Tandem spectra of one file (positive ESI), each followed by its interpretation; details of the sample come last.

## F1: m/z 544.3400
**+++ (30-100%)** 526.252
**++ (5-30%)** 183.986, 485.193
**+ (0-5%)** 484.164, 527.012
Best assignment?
The ion is C28H51NO7P+. A better scan would help confirm this. Much of the strong signal is not assigned to this ion. RT 7.1 min.

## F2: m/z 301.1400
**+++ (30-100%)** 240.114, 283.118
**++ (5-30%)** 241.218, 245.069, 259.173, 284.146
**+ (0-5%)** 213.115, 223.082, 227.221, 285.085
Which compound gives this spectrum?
The ion is C16H22NaO4+. Another ion of the same compound would help confirm this. RT 7.3 min.

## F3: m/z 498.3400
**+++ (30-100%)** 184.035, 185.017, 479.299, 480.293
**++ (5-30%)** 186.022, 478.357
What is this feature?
Tentative composition C27H48NO7+. A better scan would help confirm this. Much of the strong signal is not assigned to this ion. RT 7.2 min.

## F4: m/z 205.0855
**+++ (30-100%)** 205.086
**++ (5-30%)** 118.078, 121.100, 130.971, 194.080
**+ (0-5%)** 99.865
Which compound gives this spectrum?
Tentative composition C12H13O3+. A better scan would help confirm this. RT 7.3 min.

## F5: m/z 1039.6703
**+++ (30-100%)** 104.107 [C5H14NO+], 184.073 [C5H15NO4P+], 520.340
**++ (5-30%)** 502.330, 521.342
**+ (0-5%)** 125.000, 258.110, 337.274
Which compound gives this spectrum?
Tentative composition C52H101N2O14P2+. Class: Glycerophospholipids. RT 6.8 min.

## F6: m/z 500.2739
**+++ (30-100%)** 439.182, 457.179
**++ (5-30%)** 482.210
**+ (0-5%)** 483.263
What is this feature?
The ion is C23H44NNaO7P+. A better scan would help confirm this. Much of the strong signal is not assigned to this ion. RT 7.0 min.

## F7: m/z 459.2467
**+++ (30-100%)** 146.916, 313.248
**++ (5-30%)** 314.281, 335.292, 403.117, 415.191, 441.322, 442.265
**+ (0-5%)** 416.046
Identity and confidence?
Tentative composition C21H41NaO7P+. A better scan would help confirm this. RT 7.6 min.

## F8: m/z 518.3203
**+++ (30-100%)** 104.107 [C5H14NO+], 459.248 [C21H41NaO7P+]
**++ (5-30%)** 146.982 [C2H5NaO4P+], 518.322 [C24H50NNaO7P+ (precursor)]
**+ (0-5%)** 313.274 [C19H37O3+]
Annotation?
Likely the lipid LPC 16:0 (C24H50NO7P, [M+Na]+). RT 7.7 min.

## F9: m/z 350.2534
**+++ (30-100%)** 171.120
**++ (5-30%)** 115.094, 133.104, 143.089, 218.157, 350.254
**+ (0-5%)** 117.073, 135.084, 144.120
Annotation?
Formula candidates: C18H40NOS2+, score 0.18. RT 7.4 min.

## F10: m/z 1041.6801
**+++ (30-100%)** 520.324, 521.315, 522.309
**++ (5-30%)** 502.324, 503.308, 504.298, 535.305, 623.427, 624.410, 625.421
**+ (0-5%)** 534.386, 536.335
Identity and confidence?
Tentative composition C52H101N2O14P2+. What was isolated is the M+2 isotope of that ion. RT 6.9 min.

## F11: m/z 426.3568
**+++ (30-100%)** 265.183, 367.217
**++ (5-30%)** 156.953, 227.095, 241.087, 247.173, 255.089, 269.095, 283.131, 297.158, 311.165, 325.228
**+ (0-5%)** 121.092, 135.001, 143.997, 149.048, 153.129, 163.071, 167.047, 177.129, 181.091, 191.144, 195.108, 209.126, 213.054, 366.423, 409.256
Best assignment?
Tentative composition C25H48NO4+. A better scan would help confirm this. Much of the strong signal is not assigned to this ion. RT 7.4 min.

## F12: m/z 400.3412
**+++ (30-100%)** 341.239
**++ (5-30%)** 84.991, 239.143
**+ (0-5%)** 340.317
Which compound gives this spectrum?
The ion is C23H46NO4+. A better scan would help confirm this. Much of the strong signal is not assigned to this ion. RT 7.2 min.

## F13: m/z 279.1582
**+++ (30-100%)** 149.023 [C8H5O3+]
**+ (0-5%)** 95.085, 104.107, 184.073, 240.099, 247.204
Annotation?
Tentatively Dibutyl phthalate, CCCCOC(=O)c1ccccc1C(=O)OCCCC or a related isomer (C16H22O4, [M+H]+). Class: Benzene and substituted derivatives. RT 6.9 min.
Candidates for C16H22O4 [M+H]+, with the chance of each: 0.51 Dibutyl phthalate, CCCCOC(=O)c1ccccc1C(=O)OCCCC; 0.07 Diisobutyl phthalate, CC(C)COC(=O)c1ccccc1C(=O)OCC(C)C; 0.05 MEHP, CCCCC(CC)COC(=O)c1ccccc1C(=O)O; 0.37 something else

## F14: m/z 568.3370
**+++ (30-100%)** 146.982 [C2H5NaO4P+], 363.290 [C23H39O3+], 455.217 [C21H37NaO7P+], 509.264 [C25H43NaO7P+]
**++ (5-30%)** 104.107 [C5H14NO+], 184.073, 375.251 [C21H36NaO4+], 385.271, 456.221, 568.341 [C28H52NNaO7P+ (precursor)]
**+ (0-5%)** 267.163, 341.082
Annotation?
Likely the lipid LPC 20:3 (C28H52NO7P, [M+Na]+). A better scan would help confirm this. RT 7.0 min.

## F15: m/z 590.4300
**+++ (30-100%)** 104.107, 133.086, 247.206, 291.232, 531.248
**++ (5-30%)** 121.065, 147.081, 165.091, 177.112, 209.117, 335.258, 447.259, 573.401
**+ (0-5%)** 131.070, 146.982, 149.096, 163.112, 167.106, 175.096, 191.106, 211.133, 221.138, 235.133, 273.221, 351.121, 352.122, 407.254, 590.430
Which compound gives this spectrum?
Fragments with one fitting formula: 133.086 C6H13O3+, 121.065 C8H9O+, 104.107 C5H14NO+. RT 6.6 min.

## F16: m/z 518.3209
**+++ (30-100%)** 146.982 [C2H5NaO4P+], 313.274 [C19H37O3+], 459.248 [C21H41NaO7P+]
**++ (5-30%)** 518.322 [C24H50NNaO7P+ (precursor)]
**+ (0-5%)** 104.107, 335.256
Annotation?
Tentatively the lipid LPC 16:0 (C24H50NO7P, [M+Na]+). RT 7.2 min.

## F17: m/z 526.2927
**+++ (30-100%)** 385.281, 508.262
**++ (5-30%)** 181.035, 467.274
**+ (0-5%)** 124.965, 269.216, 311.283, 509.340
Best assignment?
Tentative composition C30H36N7O2+. A better scan would help confirm this. RT 6.8 min.

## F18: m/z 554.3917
**+++ (30-100%)** 104.107 [C5H14NO+], 184.073 [C5H15NO4P+], 255.231 [C16H31O2+], 496.340 [C24H51NO7P+]
**++ (5-30%)** 120.017, 176.054, 190.783, 199.835, 246.085 [C5H17N3O6P+], 398.426, 488.697, 495.280
Identity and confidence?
Tentative composition C26H57N3O7P+. A better scan would help confirm this. RT 7.5 min.

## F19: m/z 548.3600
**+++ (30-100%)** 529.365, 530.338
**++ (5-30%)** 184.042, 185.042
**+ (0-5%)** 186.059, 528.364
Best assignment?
Tentative composition C28H53NO7P+. What was isolated is the M+2 isotope of that ion. RT 7.3 min.

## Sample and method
Instrument: LTQ Velos ETD
Run type: pooled QC
Method: LC-MS/MS lipidomics positive mode
Project: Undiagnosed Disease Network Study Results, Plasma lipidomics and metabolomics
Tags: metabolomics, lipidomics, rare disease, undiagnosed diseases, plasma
